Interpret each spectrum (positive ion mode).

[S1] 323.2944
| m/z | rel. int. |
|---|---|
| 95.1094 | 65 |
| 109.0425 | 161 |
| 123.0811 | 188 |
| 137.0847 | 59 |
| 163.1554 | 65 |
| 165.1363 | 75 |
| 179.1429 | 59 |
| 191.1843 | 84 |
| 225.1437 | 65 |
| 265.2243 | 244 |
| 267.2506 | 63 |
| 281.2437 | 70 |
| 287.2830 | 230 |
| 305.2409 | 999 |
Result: Composition C21H39O2+; not identified further. A better scan would help confirm this. Some main peaks are unassigned, so the spectrum may be mixed. Retention time: 21.2 min.

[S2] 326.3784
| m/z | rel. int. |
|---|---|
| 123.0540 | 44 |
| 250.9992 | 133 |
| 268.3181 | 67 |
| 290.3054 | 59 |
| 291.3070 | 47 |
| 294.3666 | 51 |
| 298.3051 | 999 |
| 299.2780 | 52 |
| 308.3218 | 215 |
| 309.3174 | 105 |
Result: Best ion formula, uncertain: C22H48N+. Some main peaks are unassigned, so the spectrum may be mixed. Retention time: 21.2 min.

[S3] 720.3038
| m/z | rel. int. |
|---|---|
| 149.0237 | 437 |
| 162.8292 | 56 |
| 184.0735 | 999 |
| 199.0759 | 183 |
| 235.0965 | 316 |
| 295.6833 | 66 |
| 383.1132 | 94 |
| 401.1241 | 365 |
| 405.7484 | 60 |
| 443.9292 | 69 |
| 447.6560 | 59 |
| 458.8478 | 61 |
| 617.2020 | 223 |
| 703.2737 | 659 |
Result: Tentative formulas, best first: C39H46NO12+, score 0.55. Under C39H46NO12+: fragments: 703.2737 C39H43O12+, 617.2020 C34H33O11+, 401.1241 C21H21O8+, 383.1132 C21H19O7+, 235.0965 C13H15O4+, 199.0759 C13H11O2+, 149.0237 C8H5O3+. Retention time: 21.2 min.

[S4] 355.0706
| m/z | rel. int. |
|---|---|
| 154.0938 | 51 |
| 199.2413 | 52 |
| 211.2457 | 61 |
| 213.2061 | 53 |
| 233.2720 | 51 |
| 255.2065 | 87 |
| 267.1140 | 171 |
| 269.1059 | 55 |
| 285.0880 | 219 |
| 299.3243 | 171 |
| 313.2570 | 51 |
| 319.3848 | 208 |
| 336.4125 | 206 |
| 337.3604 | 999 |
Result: Likely siloxane background ion. A better scan would help confirm this. Retention time: 21.3 min.

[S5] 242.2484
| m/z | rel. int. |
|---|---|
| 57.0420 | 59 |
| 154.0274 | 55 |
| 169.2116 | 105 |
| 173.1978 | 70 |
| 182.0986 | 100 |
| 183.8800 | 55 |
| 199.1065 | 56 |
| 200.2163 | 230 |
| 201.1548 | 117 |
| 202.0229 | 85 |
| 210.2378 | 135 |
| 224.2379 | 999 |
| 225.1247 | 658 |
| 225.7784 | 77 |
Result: Best ion formula, uncertain: C15H32NO+. Some main peaks are unassigned, so the spectrum may be mixed. Retention time: 21.3 min.

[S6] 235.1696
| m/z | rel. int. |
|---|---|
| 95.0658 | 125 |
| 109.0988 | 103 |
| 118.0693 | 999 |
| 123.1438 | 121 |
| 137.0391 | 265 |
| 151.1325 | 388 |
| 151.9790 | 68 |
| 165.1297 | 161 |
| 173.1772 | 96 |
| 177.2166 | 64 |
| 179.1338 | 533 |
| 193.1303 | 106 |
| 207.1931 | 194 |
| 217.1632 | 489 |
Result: Best ion formula, uncertain: C15H23O2+. A better scan would help confirm this. Some main peaks are unassigned, so the spectrum may be mixed. Retention time: 21.3 min.

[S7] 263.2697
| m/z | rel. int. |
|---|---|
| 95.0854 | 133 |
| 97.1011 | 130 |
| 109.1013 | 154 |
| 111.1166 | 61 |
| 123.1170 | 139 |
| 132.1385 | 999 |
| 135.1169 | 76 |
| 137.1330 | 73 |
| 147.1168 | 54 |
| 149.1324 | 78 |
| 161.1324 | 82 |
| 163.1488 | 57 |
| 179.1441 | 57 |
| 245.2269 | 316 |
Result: Best ion formula, uncertain: C14H35N2O2+. This spectrum alone may not be enough to confirm it. Retention time: 21.4 min.
Peak assignments: m/z 95.0854 C7H11+; m/z 97.1011 C7H13+; m/z 109.1013 C8H13+; m/z 111.1166 C8H15+; m/z 123.1170 C9H15+; m/z 132.1385 C7H18NO+; m/z 135.1169 C10H15+; m/z 137.1330 C10H17+

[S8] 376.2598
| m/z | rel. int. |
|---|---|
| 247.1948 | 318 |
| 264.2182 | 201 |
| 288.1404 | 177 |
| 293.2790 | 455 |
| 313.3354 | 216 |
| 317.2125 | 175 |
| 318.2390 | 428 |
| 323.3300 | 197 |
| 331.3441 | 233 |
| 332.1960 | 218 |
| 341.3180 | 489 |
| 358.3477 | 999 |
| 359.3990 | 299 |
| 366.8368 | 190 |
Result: Best ion formula, uncertain: C21H34N3O3+. A better scan would help confirm this. Some main peaks are unassigned, so the spectrum may be mixed. Retention time: 21.4 min.

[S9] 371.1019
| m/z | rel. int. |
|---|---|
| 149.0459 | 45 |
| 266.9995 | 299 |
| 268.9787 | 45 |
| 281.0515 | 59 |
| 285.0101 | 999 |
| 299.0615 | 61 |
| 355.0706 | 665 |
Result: Likely siloxane background ion. A better scan would help confirm this. Retention time: 21.5 min.

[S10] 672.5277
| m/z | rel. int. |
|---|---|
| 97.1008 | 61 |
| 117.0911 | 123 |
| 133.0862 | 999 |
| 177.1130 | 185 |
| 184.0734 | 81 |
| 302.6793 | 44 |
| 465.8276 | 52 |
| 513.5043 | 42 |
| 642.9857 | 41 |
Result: [M+NH4]+ of C34H70O11; a weak lead is CCCCCCCCCCCCCCOCCOCCOCCOCCOCCOCCOCCOCCOCCOCCO or something close to it. Retention time: 21.7 min.
Possible structures for C34H70O11 [M+NH4]+ (probability): CCCCCCCCCCCCCCOCCOCCOCCOCCOCCOCCOCCOCCOCCOCCO 0.38; none of these 0.62
Peak assignments: m/z 97.1008 C7H13+; m/z 117.0911 C6H13O2+; m/z 133.0862 C6H13O3+; m/z 177.1130 C8H17O4+

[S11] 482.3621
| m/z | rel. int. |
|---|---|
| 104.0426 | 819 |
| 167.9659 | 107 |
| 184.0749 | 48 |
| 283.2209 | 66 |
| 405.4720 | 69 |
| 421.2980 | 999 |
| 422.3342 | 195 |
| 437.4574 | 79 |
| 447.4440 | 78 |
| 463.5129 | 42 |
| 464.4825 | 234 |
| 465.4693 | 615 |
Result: Composition C24H53NO6P+; not identified further. A better scan would help confirm this. Some main peaks are unassigned, so the spectrum may be mixed. Retention time: 21.9 min.

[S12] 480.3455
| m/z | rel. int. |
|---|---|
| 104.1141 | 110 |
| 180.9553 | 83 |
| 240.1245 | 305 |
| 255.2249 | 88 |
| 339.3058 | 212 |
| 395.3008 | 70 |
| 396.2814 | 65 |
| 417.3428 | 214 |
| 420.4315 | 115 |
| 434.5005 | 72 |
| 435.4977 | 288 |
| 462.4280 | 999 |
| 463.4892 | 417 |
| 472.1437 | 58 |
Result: Composition C24H51NO6P+; not identified further. A better scan would help confirm this. Some main peaks are unassigned, so the spectrum may be mixed. Retention time: 21.9 min.

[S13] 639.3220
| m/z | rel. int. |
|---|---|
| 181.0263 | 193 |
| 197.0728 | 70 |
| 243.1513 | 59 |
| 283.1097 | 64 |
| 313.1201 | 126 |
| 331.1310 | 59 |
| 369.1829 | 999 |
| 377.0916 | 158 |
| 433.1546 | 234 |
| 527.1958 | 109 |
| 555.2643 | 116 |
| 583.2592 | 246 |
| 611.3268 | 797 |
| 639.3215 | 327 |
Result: Tentative formulas, best first: C33H53O8P2+, score 0.62. Top candidate: [M+H]+ of C33H52O8P2. Under C33H53O8P2+: assigned ions: 611.3268 C32H53O7P2+, 583.2592 C29H45O8P2+, 555.2643 C28H45O7P2+, 527.1958 C25H37O8P2+, 433.1546 C19H31O7P2+, 377.0916 C15H23O7P2+, 369.1829 C19H30O5P+, 313.1201 C15H22O5P+, 283.1097 C14H20O4P+, 181.0263 C5H10O5P+. Losses from the precursor: CO to 611.3268, C4H8 to 583.2592. Retention time: 21.9 min.

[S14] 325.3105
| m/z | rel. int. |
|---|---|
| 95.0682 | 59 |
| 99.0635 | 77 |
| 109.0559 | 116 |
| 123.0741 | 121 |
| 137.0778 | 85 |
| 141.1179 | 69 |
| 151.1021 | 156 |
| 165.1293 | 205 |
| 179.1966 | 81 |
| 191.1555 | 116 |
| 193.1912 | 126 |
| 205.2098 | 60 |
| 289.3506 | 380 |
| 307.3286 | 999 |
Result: Composition C21H41O2+; not identified further. A better scan would help confirm this. Some main peaks are unassigned, so the spectrum may be mixed. Retention time: 22.0 min.

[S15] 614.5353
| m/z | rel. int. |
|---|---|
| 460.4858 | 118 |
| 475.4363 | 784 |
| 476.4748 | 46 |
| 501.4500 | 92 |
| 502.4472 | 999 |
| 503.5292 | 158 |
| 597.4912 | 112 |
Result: Best ion formula, uncertain: C36H72NO6+. Retention time: 22.0 min.
Peak assignments: m/z 475.4363 C28H59O5+; m/z 501.4500 C30H61O5+; m/z 502.4472 C29H60NO5+

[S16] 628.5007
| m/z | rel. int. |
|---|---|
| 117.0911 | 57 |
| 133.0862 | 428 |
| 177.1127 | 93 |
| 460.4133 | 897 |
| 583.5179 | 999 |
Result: Best ion formula, uncertain: C32H70NO10+. Retention time: 22.0 min.
Possible structures for C32H66O10 [M+NH4]+ (probability): CCCCCCCCCCCCCCOCCOCCOCCOCCOCCOCCOCCOCCOCCO 0.48; none of these 0.52
Peak assignments: m/z 117.0911 C6H13O2+; m/z 133.0862 C6H13O3+; m/z 177.1127 C8H17O4+

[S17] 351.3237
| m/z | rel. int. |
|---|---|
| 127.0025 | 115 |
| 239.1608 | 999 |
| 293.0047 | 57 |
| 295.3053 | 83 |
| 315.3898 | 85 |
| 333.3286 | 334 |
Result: Best ion formula, uncertain: C19H39N6+. A better scan would help confirm this. Some main peaks are unassigned, so the spectrum may be mixed. Retention time: 22.1 min.

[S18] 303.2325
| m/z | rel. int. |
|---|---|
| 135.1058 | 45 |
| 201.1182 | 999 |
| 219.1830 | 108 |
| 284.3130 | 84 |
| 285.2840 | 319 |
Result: Best ion formula, uncertain: C20H31O2+. Another ion of the same compound would help confirm this. Some main peaks are unassigned, so the spectrum may be mixed. Retention time: 22.1 min.

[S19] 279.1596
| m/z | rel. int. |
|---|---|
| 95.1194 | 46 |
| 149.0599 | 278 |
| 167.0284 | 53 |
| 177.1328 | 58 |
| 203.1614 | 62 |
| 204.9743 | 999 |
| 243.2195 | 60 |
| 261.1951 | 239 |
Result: Best ion formula, uncertain: C16H23O4+. Some main peaks are unassigned, so the spectrum may be mixed. Retention time: 22.1 min.

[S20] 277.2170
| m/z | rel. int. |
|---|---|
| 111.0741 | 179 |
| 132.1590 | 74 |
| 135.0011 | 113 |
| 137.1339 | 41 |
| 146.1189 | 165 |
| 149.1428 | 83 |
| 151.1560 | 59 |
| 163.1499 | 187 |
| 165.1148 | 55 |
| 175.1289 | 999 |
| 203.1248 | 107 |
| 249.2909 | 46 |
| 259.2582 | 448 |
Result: Composition C18H29O2+; not identified further. A better scan would help confirm this. Some main peaks are unassigned, so the spectrum may be mixed. Retention time: 22.2 min.

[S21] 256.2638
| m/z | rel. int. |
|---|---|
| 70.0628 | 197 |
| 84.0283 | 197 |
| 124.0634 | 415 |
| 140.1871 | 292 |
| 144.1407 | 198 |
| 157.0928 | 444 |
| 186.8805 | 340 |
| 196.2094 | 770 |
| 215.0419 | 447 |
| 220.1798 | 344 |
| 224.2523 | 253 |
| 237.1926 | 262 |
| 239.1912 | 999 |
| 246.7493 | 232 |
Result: Best ion formula, uncertain: C16H34NO+. Some main peaks are unassigned, so the spectrum may be mixed. Retention time: 22.3 min.

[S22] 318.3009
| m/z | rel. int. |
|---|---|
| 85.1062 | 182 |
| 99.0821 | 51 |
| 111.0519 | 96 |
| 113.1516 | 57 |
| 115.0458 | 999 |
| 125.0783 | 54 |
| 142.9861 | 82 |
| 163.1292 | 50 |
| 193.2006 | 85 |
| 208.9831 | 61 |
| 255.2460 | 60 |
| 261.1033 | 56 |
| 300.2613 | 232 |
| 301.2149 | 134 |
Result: Best ion formula, uncertain: C18H40NO3+. Some main peaks are unassigned, so the spectrum may be mixed. Retention time: 22.4 min.

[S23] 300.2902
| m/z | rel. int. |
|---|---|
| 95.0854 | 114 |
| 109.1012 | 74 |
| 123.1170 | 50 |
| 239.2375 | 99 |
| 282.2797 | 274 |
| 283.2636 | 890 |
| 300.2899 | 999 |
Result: Likely Palmitoylethanolamide, CCCCCCCCCCCCCCCC(=O)NCCO or a close isomer (C18H37NO2, [M+H]+). Retention time: 22.4 min.
Possible structures for C18H37NO2 [M+H]+ (probability): Palmitoylethanolamide, CCCCCCCCCCCCCCCC(=O)NCCO 0.75; 2-aminoethyl hexadecanoate, CCCCCCCCCCCCCCCC(=O)OCCN 0.04; none of these 0.21
Peak assignments: m/z 95.0854 C7H11+; m/z 109.1012 C8H13+; m/z 123.1170 C9H15+; m/z 239.2375 C16H31O+ (loss of C2H7NO); m/z 282.2797 C18H36NO+ (loss of H2O); m/z 283.2636 C18H35O2+ (loss of NH3); m/z 300.2899 precursor

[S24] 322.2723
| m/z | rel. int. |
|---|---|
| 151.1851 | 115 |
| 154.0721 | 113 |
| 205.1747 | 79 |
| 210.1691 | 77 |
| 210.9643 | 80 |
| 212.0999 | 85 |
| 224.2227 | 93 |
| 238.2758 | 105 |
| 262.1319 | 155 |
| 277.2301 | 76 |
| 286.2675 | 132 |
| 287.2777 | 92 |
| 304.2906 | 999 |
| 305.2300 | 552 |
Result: Composition C18H37NNaO2+; not identified further. Another ion of the same compound would help confirm this. Some main peaks are unassigned, so the spectrum may be mixed. Retention time: 22.4 min.

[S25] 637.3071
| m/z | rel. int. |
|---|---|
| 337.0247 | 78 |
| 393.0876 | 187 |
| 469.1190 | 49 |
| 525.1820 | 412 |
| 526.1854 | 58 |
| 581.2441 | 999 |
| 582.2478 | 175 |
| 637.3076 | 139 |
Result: Best ion formula, uncertain: C33H51O8P2+. Retention time: 22.4 min.
Possible structures for C33H50O8P2 [M+H]+ (probability): CC(C)(C)c1ccc(OP2(=O)OCC3(CO2)COP(=O)(Oc2ccc(C(C)(C)C)cc2C(C)(C)C)OC3)c(C(C)(C)C)c1 0.41; none of these 0.59
Peak assignments: m/z 337.0247 C11H15O8P2+; m/z 393.0876 C15H23O8P2+; m/z 469.1190 C21H27O8P2+; m/z 525.1820 C25H35O8P2+; m/z 581.2441 C29H43O8P2+ (loss of C4H8); m/z 637.3076 precursor

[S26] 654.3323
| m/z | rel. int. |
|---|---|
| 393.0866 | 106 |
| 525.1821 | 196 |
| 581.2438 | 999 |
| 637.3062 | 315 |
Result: Best ion formula, uncertain: C33H54NO8P2+. Retention time: 22.5 min.
Possible structures for C33H50O8P2 [M+NH4]+ (probability): CC(C)(C)c1ccc(OP2(=O)OCC3(CO2)COP(=O)(Oc2ccc(C(C)(C)C)cc2C(C)(C)C)OC3)c(C(C)(C)C)c1 0.25; none of these 0.75
Peak assignments: m/z 393.0866 C15H23O8P2+; m/z 525.1821 C25H35O8P2+; m/z 581.2438 C29H43O8P2+ (loss of C4H11N); m/z 637.3062 C33H51O8P2+ (loss of NH3)

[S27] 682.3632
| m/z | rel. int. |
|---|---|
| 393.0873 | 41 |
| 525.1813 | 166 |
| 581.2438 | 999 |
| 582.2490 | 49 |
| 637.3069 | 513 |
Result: Tentative formulas, best first: C35H56NO10S+, score 0.49. Losses from the precursor: C2H7N to 637.3069. Retention time: 22.5 min.

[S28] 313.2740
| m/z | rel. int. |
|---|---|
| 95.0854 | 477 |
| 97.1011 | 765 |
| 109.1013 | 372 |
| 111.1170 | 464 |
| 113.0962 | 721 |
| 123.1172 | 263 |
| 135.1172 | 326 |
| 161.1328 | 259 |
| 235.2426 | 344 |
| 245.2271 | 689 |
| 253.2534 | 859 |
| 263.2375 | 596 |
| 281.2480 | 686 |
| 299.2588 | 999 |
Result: Ion C19H37O3+, likely [M+H]+ of C19H36O3; structure open. Retention time: 23.1 min.
Peak assignments: m/z 95.0854 C7H11+; m/z 97.1011 C7H13+; m/z 109.1013 C8H13+; m/z 111.1170 C8H15+; m/z 113.0962 C7H13O+; m/z 123.1172 C9H15+; m/z 135.1172 C10H15+; m/z 161.1328 C12H17+; m/z 235.2426 C17H31+ (loss of C2H6O3); m/z 245.2271 C18H29+ (loss of CH8O3); m/z 253.2534 C17H33O+ (loss of C2H4O2); m/z 263.2375 C18H31O+ (loss of CH6O2); m/z 281.2480 C18H33O2+ (loss of CH4O); m/z 299.2588 C18H35O3+ (loss of CH2)

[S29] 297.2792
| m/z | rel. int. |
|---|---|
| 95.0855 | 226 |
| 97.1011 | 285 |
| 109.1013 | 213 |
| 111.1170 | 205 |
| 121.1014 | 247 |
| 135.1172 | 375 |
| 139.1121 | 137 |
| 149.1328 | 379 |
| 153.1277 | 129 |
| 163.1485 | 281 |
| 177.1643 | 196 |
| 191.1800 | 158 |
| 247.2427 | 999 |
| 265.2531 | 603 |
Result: Ion C19H37O2+, likely [M+H]+ of C19H36O2; structure open. Retention time: 23.1 min.
Peak assignments: m/z 95.0855 C7H11+; m/z 97.1011 C7H13+; m/z 109.1013 C8H13+; m/z 111.1170 C8H15+; m/z 121.1014 C9H13+; m/z 135.1172 C10H15+; m/z 139.1121 C9H15O+; m/z 149.1328 C11H17+; m/z 153.1277 C10H17O+; m/z 163.1485 C12H19+; m/z 247.2427 C18H31+ (loss of CH6O2); m/z 265.2531 C18H33O+ (loss of CH4O)

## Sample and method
Organism or sample type: Homo sapiens
Instrument: LTQ Orbitrap Velos
Study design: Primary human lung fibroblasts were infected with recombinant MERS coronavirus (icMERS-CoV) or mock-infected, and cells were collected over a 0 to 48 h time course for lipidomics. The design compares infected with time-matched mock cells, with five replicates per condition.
Material: primary lung fibroblasts
Method: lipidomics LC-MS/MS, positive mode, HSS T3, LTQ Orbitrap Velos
Treatment: icMERS-CoV infection
Time: 48 h
Study: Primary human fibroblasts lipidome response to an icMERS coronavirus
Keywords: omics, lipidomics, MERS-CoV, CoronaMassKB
